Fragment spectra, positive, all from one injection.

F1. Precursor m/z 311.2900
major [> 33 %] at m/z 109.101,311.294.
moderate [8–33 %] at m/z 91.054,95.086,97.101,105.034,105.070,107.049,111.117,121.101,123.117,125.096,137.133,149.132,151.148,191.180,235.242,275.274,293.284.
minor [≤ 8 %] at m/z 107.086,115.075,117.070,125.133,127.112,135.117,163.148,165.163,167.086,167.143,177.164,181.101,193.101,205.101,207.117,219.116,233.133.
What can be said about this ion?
Low-mass fragments fit 111.117 C8H15+, 109.101 C8H13+, 107.086 C8H11+, 107.049 C7H7O+, 105.070 C8H9+, 97.101 C7H13+, 95.086 C7H11+, 91.054 C7H7+. Often a marker: 91.054 (benzyl or tropylium); isomers are possible. No formula scored well. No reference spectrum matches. Eluted at 27.4 min.

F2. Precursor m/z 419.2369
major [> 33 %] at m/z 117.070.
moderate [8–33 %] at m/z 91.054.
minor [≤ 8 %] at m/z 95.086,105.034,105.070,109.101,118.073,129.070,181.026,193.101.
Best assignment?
Low-mass fragments fit 117.070 C9H9+, 91.054 C7H7+. Often a marker: 91.054 (benzyl or tropylium); isomers are possible. Tentative formulas, best first: C19H35N2O8+ (score 0.14, explains 91%). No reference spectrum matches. Eluted at 26.9 min.

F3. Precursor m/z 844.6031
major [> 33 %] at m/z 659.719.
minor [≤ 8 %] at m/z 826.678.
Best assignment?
Tentative composition C46H87NO10P+. This scan alone may not settle the call. Much of the strong signal is not assigned to this ion. Eluted at 27.1 min.

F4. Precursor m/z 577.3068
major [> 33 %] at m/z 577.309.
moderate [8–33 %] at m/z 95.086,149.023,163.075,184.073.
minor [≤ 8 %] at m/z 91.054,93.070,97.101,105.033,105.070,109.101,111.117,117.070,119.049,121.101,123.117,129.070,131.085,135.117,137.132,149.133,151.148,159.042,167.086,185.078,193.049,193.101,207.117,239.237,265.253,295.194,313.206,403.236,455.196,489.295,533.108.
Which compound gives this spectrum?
Low-mass fragments fit 167.086 C13H11+, 149.133 C11H17+, 137.132 C10H17+, 135.117 C10H15+, 131.085 C10H11+, 129.070 C10H9+, 123.117 C9H15+, 121.101 C9H13+, 117.070 C9H9+, 111.117 C8H15+, 109.101 C8H13+, 105.070 C8H9+, 97.101 C7H13+, 95.086 C7H11+, 91.054 C7H7+. No formula scored well. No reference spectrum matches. Eluted at 27.0 min.

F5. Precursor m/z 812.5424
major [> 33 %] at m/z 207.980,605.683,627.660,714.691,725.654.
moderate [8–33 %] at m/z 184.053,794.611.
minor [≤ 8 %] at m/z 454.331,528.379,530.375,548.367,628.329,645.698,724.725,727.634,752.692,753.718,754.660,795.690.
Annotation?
Tentative composition C44H79NO10P+. Much of the strong signal is not assigned to this ion. Eluted at 29.1 min.

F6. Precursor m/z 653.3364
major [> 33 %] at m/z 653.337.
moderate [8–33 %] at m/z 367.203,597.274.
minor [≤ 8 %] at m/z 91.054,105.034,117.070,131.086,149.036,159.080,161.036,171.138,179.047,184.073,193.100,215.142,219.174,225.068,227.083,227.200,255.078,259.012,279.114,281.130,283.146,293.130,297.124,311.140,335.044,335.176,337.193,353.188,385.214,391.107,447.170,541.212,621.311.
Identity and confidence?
Tentative composition C34H55O8P2+. Eluted at 29.6 min.
Fragment ions: 91.054 = C7H7+; 117.070 = C9H9+; 159.080 = C11H11O+; 161.036 = C6H10O3P+; 193.100 = C15H13+; 225.068 = C11H14O3P+; 227.083 = C11H16O3P+; 255.078 = C12H16O4P+; 281.130 = C15H22O3P+; 283.146 = C15H24O3P+; 293.130 = C16H22O3P+; 311.140 = C16H24O4P+; 337.193 = C19H30O3P+; 367.203 = C20H32O4P+; 385.214 = C20H34O5P+; 391.107 = C16H25O7P2+; 447.170 = C20H33O7P2+; 541.212 = C26H39O8P2+; 597.274 = C30H47O8P2+; 621.311 = C33H51O7P2+; 653.337 = C34H55O8P2+ (precursor)

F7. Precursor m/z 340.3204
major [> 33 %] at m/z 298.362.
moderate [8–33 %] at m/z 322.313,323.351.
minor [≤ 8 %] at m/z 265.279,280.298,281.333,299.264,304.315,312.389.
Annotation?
Tentative composition C21H42NO2+. Much of the strong signal is not assigned to this ion. Eluted at 30.1 min.

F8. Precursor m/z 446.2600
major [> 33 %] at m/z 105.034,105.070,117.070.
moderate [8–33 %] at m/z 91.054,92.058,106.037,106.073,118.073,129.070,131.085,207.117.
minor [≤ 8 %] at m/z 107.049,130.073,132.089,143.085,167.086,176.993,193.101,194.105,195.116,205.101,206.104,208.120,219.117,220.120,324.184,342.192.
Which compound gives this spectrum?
Low-mass fragments fit 131.085 C10H11+, 129.070 C10H9+, 117.070 C9H9+, 105.070 C8H9+, 91.054 C7H7+. Often a marker: 91.054 (benzyl or tropylium); isomers are possible. No formula scored well. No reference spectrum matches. Eluted at 29.0 min.

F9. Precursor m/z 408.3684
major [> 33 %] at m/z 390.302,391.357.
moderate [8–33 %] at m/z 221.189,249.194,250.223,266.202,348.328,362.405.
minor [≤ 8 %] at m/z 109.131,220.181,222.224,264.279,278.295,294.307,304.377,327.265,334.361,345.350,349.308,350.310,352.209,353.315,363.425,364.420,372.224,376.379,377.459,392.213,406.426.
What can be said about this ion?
Tentative composition C22H50NO5+. Another ion of the same compound would help confirm this. Much of the strong signal is not assigned to this ion. Eluted at 28.6 min.

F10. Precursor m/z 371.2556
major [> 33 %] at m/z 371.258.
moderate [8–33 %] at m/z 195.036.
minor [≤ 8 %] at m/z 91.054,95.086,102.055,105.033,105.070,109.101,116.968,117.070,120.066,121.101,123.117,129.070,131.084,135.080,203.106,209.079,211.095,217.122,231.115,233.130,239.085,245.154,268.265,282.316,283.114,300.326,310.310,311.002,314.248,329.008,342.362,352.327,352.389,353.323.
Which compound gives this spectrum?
Tentative composition C24H35O3+. Eluted at 30.4 min.

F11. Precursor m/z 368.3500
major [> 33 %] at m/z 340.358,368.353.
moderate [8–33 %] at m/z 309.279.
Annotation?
Tentative composition C23H46NO2+. Eluted at 28.4 min.
Fragment ions: 309.279 = C20H37O2+; 340.358 = C22H46NO+; 368.353 = C23H46NO2+ (precursor)

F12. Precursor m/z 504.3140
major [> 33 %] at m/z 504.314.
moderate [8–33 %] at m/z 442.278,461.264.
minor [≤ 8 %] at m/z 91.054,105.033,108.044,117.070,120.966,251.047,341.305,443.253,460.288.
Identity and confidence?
Low-mass fragments fit 117.070 C9H9+. Tentative formulas, best first: C25H46NO9+ (score 0.16, explains 90%). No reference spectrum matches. Eluted at 27.3 min.

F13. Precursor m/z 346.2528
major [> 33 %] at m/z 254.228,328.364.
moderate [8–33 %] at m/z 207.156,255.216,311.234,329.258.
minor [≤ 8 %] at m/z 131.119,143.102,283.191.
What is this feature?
Tentative composition C25H32N+. This scan alone may not settle the call. Much of the strong signal is not assigned to this ion. Eluted at 29.9 min.

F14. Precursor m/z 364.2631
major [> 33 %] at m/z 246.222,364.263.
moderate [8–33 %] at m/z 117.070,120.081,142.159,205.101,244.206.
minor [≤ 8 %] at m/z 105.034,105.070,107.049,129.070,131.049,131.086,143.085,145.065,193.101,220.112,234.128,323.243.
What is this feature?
Tentative composition C25H34NO+. Eluted at 28.0 min.
Fragment ions: 105.034 = C7H5O+; 105.070 = C8H9+; 107.049 = C7H7O+; 117.070 = C9H9+; 120.081 = C8H10N+; 129.070 = C10H9+; 131.049 = C9H7O+; 131.086 = C10H11+; 142.159 = C9H20N+; 193.101 = C15H13+; 205.101 = C16H13+; 244.206 = C17H26N+; 246.222 = C17H28N+; 364.263 = C25H34NO+ (precursor)

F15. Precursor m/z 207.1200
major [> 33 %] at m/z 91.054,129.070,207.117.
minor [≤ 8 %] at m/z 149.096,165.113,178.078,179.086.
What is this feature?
Tentative formulas, best first: C13H19S+ (score 0.66, explains 54%). If C13H19S+: fragment formulas: 129.070 C10H9+, 91.054 C7H7+. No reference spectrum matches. Eluted at 29.2 min.

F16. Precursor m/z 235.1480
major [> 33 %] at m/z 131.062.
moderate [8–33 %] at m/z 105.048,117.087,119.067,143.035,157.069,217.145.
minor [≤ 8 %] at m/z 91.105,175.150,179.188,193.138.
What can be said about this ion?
Ion formula C18H19+; adduct and structure open. This scan alone may not settle the call. Much of the strong signal is not assigned to this ion. Eluted at 29.0 min.

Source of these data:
Organism or sample type: Homo sapiens
Instrument: LTQ Orbitrap Velos
Preparation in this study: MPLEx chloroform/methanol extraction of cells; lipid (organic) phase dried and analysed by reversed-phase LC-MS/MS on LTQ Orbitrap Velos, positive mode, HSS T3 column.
Study design: Lipidomics of primary human airway epithelial cells infected with recombinant icMERS-CoV or mock-treated, sampled over a 0 to 48 h time course. The design compares infected with time-matched mock cells to define the host lipid response.
This injection: method: lipidomics, positive mode, LC-MS/MS, LTQ Orbitrap Velos; treatment: icMERS-CoV infection; extract: MPLEx chloroform/methanol, lipid phase; material: primary human airway epithelial cells; time: 12 h
Title: Primary human airway epithelial cells lipidome response to an icMERS coronavirus
